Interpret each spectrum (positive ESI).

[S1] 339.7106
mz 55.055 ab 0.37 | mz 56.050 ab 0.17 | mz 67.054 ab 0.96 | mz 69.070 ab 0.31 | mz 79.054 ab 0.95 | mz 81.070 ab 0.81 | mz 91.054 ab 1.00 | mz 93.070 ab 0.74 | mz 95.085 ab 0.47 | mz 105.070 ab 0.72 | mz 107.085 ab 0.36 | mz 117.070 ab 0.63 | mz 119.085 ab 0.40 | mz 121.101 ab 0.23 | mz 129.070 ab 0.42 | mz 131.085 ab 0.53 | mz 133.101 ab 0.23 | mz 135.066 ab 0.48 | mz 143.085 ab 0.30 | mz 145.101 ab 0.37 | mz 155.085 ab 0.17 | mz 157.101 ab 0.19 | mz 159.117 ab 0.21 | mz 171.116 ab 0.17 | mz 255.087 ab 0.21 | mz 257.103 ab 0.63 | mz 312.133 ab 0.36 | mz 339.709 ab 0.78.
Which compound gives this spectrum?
Small ions: 93.070 C7H9+, 91.054 C7H7+, 81.070 C6H9+, 79.054 C6H7+, 67.054 C5H7+. Often a marker: 91.054 (benzyl or tropylium); isomers are possible. RT 271 s.

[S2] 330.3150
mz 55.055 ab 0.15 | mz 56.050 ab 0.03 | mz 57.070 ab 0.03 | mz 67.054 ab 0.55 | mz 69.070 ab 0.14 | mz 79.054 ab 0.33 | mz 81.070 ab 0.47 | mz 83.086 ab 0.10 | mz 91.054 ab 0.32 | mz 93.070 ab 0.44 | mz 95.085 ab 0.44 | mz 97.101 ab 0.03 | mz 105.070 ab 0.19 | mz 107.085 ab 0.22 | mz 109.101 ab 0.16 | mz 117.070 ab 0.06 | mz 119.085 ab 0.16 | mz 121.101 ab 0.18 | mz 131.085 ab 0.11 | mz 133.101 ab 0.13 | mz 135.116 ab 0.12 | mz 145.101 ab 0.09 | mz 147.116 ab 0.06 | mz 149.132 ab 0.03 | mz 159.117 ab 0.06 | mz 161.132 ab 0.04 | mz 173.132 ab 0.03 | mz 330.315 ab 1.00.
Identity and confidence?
Ion formula probably C23H40N+. RT 275 s.

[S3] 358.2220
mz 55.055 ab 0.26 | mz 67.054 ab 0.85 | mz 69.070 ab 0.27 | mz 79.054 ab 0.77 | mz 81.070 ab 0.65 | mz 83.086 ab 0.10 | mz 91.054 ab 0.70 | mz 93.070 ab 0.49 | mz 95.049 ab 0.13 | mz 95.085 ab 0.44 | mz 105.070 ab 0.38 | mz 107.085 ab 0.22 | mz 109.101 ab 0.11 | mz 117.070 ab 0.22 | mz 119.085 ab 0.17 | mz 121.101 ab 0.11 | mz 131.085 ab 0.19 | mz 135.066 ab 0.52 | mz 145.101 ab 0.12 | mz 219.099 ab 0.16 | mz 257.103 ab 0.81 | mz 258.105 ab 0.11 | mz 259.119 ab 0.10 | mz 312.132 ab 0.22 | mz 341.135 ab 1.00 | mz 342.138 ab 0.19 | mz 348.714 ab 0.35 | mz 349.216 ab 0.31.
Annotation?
Ion formula probably C18H32NO6+. RT 276 s.

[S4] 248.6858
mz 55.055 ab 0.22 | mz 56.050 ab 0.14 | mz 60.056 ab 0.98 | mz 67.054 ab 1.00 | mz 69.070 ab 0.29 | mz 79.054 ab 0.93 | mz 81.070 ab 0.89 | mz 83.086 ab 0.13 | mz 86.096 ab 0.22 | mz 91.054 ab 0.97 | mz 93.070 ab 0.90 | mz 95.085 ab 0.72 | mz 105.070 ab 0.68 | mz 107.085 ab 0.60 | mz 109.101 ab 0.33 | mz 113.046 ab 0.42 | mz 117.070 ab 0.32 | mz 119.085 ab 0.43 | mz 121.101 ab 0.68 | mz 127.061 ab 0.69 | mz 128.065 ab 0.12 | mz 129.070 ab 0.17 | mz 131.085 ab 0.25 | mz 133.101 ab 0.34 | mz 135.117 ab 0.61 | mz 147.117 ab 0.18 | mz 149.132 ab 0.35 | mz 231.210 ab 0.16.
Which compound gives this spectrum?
No annotation. RT 277 s.

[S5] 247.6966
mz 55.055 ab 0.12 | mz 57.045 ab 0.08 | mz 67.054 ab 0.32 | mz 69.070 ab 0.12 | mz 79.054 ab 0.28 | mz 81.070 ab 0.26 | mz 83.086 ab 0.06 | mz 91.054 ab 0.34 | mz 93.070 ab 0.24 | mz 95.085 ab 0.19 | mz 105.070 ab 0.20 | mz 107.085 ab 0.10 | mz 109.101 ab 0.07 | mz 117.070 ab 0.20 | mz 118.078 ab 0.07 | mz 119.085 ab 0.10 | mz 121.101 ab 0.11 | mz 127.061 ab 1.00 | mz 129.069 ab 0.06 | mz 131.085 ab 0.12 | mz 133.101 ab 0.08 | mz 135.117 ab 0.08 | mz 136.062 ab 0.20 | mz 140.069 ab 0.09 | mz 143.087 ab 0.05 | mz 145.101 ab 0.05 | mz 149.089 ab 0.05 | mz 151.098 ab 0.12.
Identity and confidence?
Unknown. RT 278 s.

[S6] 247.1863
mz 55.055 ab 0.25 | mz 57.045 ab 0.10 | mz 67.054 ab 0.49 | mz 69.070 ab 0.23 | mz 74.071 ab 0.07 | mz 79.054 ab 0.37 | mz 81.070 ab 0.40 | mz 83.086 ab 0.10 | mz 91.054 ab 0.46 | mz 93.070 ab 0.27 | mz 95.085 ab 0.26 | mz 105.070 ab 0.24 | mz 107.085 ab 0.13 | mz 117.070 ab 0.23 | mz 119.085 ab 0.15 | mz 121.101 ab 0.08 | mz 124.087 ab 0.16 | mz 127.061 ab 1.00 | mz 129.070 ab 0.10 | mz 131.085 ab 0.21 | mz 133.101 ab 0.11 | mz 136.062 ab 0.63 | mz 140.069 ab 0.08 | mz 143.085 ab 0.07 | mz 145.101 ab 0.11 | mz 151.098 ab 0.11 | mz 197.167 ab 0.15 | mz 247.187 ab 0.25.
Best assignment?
Small ions: 74.071 C2H8N3+. RT 278 s.

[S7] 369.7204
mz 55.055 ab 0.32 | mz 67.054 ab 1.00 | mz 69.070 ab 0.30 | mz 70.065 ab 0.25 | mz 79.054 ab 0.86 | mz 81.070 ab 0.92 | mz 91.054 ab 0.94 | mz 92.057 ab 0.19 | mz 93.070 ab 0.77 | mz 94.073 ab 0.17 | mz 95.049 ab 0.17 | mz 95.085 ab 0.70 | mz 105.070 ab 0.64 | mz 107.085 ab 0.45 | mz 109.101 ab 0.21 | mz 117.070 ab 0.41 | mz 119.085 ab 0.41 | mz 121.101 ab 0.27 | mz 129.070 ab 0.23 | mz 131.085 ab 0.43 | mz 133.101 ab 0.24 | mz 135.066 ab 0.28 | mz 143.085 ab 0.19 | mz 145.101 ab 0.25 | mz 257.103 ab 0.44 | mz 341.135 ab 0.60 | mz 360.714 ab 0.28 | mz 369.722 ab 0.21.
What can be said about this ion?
Small ions: 93.070 C7H9+, 91.054 C7H7+, 81.070 C6H9+, 79.054 C6H7+, 67.054 C5H7+. Often a marker: 91.054 (benzyl or tropylium); isomers are possible. RT 278 s.

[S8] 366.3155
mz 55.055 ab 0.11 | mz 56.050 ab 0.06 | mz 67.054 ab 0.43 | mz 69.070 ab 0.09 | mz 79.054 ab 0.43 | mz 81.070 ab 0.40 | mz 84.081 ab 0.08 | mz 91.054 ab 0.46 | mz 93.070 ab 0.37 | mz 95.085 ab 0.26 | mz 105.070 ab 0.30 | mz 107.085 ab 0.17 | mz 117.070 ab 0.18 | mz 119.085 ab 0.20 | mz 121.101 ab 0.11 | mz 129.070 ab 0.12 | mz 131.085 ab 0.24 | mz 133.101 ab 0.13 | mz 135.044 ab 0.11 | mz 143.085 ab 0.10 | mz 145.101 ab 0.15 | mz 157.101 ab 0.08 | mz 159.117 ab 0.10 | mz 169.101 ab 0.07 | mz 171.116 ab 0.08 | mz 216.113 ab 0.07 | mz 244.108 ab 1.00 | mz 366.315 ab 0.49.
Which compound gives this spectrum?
Ion formula probably C26H40N+. This ion alone may not settle the call. RT 278 s.

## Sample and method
Source given for the study: environmental samples
MS platform: Q Exactive
Preparation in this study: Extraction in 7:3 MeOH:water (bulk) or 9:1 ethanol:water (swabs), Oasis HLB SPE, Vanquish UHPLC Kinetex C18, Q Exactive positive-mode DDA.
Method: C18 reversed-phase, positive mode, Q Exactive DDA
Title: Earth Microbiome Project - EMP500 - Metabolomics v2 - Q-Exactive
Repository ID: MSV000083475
